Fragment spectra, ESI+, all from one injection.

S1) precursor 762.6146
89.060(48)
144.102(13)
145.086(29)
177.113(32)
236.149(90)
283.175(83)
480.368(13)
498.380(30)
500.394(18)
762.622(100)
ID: Small ions: 145.086 C7H13O3+, 89.060 C4H9O2+. Commonly read as 89.060 (polyethylene glycol unit), though other structures fit. RT = 10.2 min

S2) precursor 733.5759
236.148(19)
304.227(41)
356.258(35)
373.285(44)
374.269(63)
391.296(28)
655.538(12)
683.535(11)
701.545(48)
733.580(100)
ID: Not annotated. RT = 10.5 min

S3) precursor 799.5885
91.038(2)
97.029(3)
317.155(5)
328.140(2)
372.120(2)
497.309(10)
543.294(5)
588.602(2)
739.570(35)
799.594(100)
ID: Precursor loses C2H4O2 to 739.570. Small ions: 97.029 C5H5O2+. RT = 10.5 min

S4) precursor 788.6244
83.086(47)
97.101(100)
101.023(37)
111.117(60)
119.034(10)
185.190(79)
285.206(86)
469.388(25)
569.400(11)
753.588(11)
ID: Precursor loses H2O + NH3 to 753.588. Small ions: 111.117 C8H15+, 101.023 C4H5O3+, 97.101 C7H13+, 83.086 C6H11+. RT = 10.7 min

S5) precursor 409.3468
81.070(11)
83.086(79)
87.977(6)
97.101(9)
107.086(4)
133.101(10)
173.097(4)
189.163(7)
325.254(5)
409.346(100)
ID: Ion C29H45O+, likely [M+H]+ of C29H44O; structure open. (p = 0.81). RT = 10.8 min.
Candidates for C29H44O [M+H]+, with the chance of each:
CCC(C=CC(C)C1CCC2C3CC(=O)C4=CC=CCC4(C)C3CCC12C)C(C)C: 18%
CCC(C=CC(C)C1CCC2C3C=CC4=CC(=O)CCC4(C)C3CCC12C)C(C)C (in silico): 14%
CCC(C=CC(C)C1CCC2C3CCC4=CC=CC(=O)C4(C)C3CCC12C)C(C)C: 9%
not listed: 59%
Fragment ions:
81.070 C6H9+
83.086 C6H11+
97.101 C7H13+
107.086 C8H11+
133.101 C10H13+
173.097 C12H13O+
189.163 C14H21+
325.254 C23H33O+ loss of C6H12
409.346 precursor

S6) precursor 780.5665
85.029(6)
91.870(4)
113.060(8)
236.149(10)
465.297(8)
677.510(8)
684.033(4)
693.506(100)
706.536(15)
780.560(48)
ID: Small ions: 113.060 C6H9O2+, 85.029 C4H5O2+. RT = 11.0 min

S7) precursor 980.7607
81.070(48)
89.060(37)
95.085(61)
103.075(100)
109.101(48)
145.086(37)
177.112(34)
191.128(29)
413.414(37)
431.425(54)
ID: Small ions: 109.101 C8H13+, 103.075 C5H11O2+, 95.085 C7H11+, 89.060 C4H9O2+, 81.070 C6H9+. Commonly read as 89.060 (polyethylene glycol unit), though other structures fit. RT = 11.3 min

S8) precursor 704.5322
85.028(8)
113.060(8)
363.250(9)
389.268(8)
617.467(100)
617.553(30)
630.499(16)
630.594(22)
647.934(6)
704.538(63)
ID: Small ions: 113.060 C6H9O2+, 85.028 C4H5O2+. RT = 11.5 min

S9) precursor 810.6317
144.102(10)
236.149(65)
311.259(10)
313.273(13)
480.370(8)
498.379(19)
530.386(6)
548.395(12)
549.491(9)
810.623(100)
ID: Small ions: 144.102 C7H14NO2+. RT = 11.6 min

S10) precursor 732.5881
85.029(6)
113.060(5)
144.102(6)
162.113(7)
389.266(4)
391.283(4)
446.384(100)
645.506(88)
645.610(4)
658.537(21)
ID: Small ions: 162.113 C7H16NO3+, 144.102 C7H14NO2+, 113.060 C6H9O2+, 85.029 C4H5O2+. Formula candidates: C43H78N3O6+, score 0.10. RT = 13.2 min

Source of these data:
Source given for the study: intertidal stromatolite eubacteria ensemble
MS platform: Q Exactive
Preparation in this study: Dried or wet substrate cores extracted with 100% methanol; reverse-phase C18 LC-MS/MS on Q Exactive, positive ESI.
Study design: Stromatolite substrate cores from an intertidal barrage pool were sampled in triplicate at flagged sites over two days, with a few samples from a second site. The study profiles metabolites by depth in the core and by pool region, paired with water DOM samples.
Sample: setting: Middle of pool; time: day 1; core depth: middle; method: C18 reverse phase, positive ESI, Q Exactive; extract: methanol (100%); material: stromatolite substrate core
Data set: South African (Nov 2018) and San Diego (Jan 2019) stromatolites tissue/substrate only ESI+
